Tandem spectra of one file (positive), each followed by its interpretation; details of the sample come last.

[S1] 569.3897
m/z 57.0338 [68][C3H5O+] 59.0494 [999][C3H7O+] 87.0440 [879][C4H7O2+] 89.0596 [38] 95.0854 [23] 97.1012 [25] 99.0806 [30] 100.0756 [24] 101.0597 [29] 101.0962 [21] 107.0855 [29] 115.0753 [55][C6H11O2+] 117.0909 [311][C6H13O2+] 125.0960 [36] 133.0858 [28] 135.0802 [21] 175.1328 [95][C9H19O3+] 189.1121 [27] 227.1246 [23] 233.1744 [25] 363.2309 [34] 381.2429 [50] 551.3375 [37].
Annotation: Ion formula probably C28H57O11+. Estimated probability 0.53. Observed at 5.9 min.

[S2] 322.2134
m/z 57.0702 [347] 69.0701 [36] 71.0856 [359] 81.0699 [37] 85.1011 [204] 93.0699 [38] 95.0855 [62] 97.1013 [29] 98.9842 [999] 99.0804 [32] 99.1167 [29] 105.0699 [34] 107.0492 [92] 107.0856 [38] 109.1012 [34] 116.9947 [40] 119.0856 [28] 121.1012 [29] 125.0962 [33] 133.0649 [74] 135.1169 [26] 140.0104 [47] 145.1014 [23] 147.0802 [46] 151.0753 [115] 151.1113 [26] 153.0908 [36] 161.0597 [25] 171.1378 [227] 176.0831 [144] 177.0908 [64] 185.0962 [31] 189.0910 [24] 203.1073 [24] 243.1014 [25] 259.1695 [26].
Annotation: Candidate ion formulas, none certain: C15H33NO4P+ 0.59. Under C15H33NO4P+: fragments: 147.0802 C10H11O+, 140.0104 C2H7NO4P+, 133.0649 C9H9O+, 107.0492 C7H7O+, 98.9842 H4O4P+, 95.0855 C7H11+, 85.1011 C6H13+, 71.0856 C5H11+, 57.0702 C4H9+. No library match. Observed at 5.9 min.

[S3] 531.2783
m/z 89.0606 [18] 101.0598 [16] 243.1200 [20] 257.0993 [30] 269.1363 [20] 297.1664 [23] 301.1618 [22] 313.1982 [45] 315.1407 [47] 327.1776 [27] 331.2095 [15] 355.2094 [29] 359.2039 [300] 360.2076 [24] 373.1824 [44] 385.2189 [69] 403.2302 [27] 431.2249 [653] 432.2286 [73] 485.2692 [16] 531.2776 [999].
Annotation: Candidate ion formulas, none certain: C25H40N4NaO7+ 0.13; C30H43O6S+ 0.12. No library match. Observed at 6.0 min.

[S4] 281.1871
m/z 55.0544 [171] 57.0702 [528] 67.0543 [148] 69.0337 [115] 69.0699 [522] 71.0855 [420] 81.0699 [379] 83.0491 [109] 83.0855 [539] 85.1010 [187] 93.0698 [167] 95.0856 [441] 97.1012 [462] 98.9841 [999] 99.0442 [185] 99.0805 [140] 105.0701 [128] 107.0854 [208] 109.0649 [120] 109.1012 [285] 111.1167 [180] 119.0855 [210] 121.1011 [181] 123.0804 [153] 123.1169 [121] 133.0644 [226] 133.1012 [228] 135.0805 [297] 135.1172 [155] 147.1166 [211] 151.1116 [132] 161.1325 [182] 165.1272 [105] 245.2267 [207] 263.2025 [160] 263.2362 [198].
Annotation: Low-mass fragments fit 165.1272 C11H17O+, 161.1325 C12H17+, 151.1116 C10H15O+, 147.1166 C11H15+, 135.1172 C10H15+, 135.0805 C9H11O+, 133.1012 C10H13+, 123.1169 C9H15+, 123.0804 C8H11O+, 121.1011 C9H13+, 119.0855 C9H11+, 111.1167 C8H15+, 109.1012 C8H13+, 109.0649 C7H9O+, 107.0854 C8H11+, 105.0701 C8H9+, 99.0805 C6H11O+, 99.0442 C5H7O2+, 97.1012 C7H13+, 95.0856 C7H11+, 93.0698 C7H9+, 85.1010 C6H13+, 83.0855 C6H11+, 83.0491 C5H7O+, 81.0699 C6H9+, 71.0855 C5H11+, 69.0699 C5H9+, 69.0337 C4H5O+, 67.0543 C5H7+, 57.0702 C4H9+, 55.0544 C4H7+. Candidate ion formulas, none certain: C13H30O4P+ 0.08. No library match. Observed at 6.0 min.

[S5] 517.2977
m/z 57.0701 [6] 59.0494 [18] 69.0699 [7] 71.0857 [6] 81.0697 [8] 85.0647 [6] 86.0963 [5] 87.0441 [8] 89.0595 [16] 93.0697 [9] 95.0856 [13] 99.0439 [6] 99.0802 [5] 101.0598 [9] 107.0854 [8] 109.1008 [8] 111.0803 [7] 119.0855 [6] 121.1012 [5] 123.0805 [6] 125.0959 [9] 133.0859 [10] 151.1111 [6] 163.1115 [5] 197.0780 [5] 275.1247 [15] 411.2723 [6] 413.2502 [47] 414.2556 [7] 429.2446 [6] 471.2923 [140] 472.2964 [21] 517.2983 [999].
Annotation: Precursor loses CH2O2 to 471.2923. Low-mass fragments fit 133.0859 C6H13O3+, 125.0959 C8H13O+, 109.1008 C8H13+, 107.0854 C8H11+, 101.0598 C5H9O2+, 95.0856 C7H11+, 93.0697 C7H9+, 89.0595 C4H9O2+, 87.0441 C4H7O2+, 81.0697 C6H9+, 59.0494 C3H7O+. Formula: undetermined. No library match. Observed at 6.1 min.

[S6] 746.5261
m/z 57.0338 [57][C3H5O+] 59.0494 [999][C3H7O+] 73.0284 [41][C3H5O2+] 87.0440 [26] 89.0596 [59][C4H9O2+] 99.0804 [25] 100.0756 [23] 101.0962 [26] 103.0753 [71][C5H11O2+] 115.0753 [57][C6H11O2+] 117.0909 [333][C6H13O2+] 125.0961 [21] 131.0702 [460][C6H11O3+] 175.1327 [140][C9H19O3+] 189.1120 [77][C9H17O4+] 227.1275 [37] 233.1743 [43][C12H25O4+] 247.1535 [22].
Annotation: C36H76NO14+; most likely C36H72O14 as [M+NH4]+. No structure assigned. Class: Organooxygen compounds. This scan alone may not settle the call. Estimated probability 0.84. Observed at 6.1 min.
Chance of each structure for C36H72O14 [M+NH4]+: CC(O)COC(C)COC(C)COC(C)COC(C)COC(C)COC(C)COC(C)COC(C)COC(C)COC(C)COCCC(=O)O: 0.13 | not listed: 0.87

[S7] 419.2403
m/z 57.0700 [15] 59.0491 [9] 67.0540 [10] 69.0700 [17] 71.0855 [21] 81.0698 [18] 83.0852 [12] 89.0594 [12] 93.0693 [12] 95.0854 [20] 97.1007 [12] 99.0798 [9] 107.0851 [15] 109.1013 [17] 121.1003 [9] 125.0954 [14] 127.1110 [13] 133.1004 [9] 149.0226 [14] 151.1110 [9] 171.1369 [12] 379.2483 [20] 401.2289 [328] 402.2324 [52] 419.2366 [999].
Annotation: Precursor loses H2O to 401.2289. Candidate ion formulas, none certain: C22H36NaO6+ 0.83. Top candidate: [M+Na]+ of C22H36O6. Under C22H36NaO6+: main product ions: 401.2289 C22H34NaO5+, 379.2483 C22H35O5+, 149.0226 C8H5O3+, 127.1110 C8H15O+, 125.0954 C8H13O+, 109.1013 C8H13+, 107.0851 C8H11+, 95.0854 C7H11+, 81.0698 C6H9+, 71.0855 C5H11+, 69.0700 C5H9+, 57.0700 C4H9+. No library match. Observed at 6.2 min.

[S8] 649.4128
m/z 59.0494 [12][C3H7O+] 81.0699 [5][C6H9+] 83.0856 [5][C6H11+] 89.0595 [10][C4H9O2+] 95.0854 [7][C7H11+] 97.1010 [10][C7H13+] 107.0855 [10][C8H11+] 121.1013 [5][C9H13+] 125.0960 [17][C8H13O+] 133.0861 [7][C6H13O3+] 135.1169 [7][C10H15+] 149.0960 [6][C10H13O+] 153.0910 [5][C9H13O2+] 155.0681 [8][C6H12NaO3+] 189.1122 [14][C9H17O4+] 227.1275 [26][C12H19O4+] 255.1580 [7][C14H23O4+] 415.2340 [7] 425.2535 [7] 443.2637 [9] 487.3266 [5] 545.3656 [26][C27H54NaO9+] 603.4075 [105][C30H60NaO10+ loss of CH2O2] 604.4110 [16] 649.4136 [999][C31H62NaO12+ (precursor)].
Annotation: C31H62NaO12+; most likely C31H62O12 as [M+Na]+. No structure assigned. This ion alone may not settle the call. Estimated probability 0.81. Observed at 6.2 min.

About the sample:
Source given for the study: built environment
Instrument: Q Exactive
Study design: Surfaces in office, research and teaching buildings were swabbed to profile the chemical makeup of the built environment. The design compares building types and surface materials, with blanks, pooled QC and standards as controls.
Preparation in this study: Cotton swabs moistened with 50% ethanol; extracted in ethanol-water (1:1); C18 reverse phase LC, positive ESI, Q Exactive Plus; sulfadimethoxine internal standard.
Material: whiteboard surface swab
Setting: research building
Method: C18 positive ESI Q Exactive Plus
Surface location: 2nd floor west lounge
Extract: 50% ethanol
Dataset: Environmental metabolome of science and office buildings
Tags: built environment
Repository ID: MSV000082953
